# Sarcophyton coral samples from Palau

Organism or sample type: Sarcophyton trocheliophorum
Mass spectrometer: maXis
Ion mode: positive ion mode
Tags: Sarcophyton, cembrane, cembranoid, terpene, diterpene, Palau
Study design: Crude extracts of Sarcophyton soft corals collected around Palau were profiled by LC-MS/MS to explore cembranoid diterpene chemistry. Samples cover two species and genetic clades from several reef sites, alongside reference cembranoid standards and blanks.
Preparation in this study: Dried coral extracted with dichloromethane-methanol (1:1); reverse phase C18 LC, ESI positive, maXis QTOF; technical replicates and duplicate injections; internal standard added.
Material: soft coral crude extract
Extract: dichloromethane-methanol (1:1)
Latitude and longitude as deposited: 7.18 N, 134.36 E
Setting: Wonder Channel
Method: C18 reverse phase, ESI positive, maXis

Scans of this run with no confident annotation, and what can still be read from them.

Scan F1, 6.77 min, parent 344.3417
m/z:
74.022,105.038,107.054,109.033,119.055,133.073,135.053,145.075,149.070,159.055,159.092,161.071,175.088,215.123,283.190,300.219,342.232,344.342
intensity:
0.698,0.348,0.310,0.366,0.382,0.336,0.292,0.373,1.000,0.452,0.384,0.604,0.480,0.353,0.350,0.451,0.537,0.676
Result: No annotation.

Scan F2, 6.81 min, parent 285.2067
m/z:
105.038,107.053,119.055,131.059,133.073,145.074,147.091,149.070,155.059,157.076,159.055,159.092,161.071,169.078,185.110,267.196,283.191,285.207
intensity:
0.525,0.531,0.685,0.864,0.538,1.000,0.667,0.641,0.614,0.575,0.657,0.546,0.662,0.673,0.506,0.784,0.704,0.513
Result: Losses from the precursor: H2O to 267.196. By mass alone: 157.076 C10H9N2+.

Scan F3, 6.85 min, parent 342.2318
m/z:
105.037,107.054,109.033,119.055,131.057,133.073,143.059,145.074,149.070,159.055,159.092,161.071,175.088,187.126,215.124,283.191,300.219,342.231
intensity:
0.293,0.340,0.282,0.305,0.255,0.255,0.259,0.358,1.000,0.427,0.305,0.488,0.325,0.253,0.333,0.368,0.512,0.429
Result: Losses from the precursor: C2H2O to 300.219.

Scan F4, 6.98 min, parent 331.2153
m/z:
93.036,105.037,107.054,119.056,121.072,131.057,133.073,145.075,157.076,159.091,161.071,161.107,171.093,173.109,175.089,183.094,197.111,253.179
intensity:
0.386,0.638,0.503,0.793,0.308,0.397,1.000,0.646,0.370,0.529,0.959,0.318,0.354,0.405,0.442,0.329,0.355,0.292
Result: By mass alone: 161.107 C10H13N2+, 157.076 C10H9N2+.

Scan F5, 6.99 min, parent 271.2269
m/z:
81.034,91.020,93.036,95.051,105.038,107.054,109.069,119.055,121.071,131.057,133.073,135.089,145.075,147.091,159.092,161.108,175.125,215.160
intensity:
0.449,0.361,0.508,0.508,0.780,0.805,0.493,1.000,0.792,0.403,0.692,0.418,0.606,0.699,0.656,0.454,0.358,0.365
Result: Not annotated.

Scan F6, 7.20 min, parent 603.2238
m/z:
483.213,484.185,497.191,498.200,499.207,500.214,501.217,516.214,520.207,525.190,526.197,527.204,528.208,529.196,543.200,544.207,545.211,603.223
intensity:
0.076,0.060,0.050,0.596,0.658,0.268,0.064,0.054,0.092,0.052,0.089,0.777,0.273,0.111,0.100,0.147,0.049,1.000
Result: Losses from the precursor: C2H4O2 to 543.200. Candidate ion formulas, none certain: C33H30F3N4O4+, score 0.10.

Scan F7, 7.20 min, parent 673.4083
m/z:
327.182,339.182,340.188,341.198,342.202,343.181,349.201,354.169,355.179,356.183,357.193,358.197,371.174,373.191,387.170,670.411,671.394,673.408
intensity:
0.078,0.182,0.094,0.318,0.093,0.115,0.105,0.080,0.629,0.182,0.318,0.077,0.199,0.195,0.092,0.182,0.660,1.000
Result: Ion formula probably C40H58NaO7+. This ion alone may not settle the call.

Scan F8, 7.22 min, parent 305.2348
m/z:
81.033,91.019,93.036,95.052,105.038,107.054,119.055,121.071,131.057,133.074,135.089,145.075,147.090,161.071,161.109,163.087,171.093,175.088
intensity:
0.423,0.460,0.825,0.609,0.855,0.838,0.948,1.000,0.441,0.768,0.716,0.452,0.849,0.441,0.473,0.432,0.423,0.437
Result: By mass alone: 81.033 C5H5O+.

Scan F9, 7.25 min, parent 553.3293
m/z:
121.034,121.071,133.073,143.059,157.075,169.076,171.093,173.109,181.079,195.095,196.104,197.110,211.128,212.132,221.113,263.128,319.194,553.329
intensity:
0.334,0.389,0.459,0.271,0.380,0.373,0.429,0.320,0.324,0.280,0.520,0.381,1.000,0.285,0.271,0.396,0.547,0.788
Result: No confident match or formula.

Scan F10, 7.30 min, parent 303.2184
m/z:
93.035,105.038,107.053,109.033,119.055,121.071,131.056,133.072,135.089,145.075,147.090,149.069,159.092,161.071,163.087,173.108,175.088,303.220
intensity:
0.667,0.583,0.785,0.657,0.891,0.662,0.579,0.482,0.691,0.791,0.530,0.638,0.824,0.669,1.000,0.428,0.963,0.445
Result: Unknown.

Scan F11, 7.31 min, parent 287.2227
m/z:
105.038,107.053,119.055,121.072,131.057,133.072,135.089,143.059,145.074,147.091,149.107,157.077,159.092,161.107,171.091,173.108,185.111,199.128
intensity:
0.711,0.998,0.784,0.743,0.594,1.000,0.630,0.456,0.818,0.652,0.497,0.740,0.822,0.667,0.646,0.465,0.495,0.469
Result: By mass alone: 173.108 C11H13N2+, 171.091 C11H11N2+, 161.107 C10H13N2+, 149.107 C9H13N2+.

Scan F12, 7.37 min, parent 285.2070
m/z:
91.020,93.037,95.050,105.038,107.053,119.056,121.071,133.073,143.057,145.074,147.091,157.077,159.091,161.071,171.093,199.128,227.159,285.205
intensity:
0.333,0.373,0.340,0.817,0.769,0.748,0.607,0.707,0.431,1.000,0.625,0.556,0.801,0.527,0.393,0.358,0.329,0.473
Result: Unassigned.

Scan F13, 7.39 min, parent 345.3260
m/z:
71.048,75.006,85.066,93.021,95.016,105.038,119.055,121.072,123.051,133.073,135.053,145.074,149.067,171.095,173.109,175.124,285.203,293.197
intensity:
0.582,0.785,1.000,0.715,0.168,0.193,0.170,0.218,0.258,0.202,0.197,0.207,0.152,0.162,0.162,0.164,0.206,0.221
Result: No annotation.

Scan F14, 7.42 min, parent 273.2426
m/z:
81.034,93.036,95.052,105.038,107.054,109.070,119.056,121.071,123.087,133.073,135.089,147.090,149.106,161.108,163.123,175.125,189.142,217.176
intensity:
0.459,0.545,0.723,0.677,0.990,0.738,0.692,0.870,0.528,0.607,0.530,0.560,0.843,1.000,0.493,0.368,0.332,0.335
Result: No annotation.

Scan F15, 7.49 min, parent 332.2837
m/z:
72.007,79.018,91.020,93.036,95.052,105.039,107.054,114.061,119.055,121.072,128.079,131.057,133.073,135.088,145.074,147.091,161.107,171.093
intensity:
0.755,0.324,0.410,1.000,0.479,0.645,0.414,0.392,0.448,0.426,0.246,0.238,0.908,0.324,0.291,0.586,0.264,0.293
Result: By mass alone: 79.018 C5H3O+.
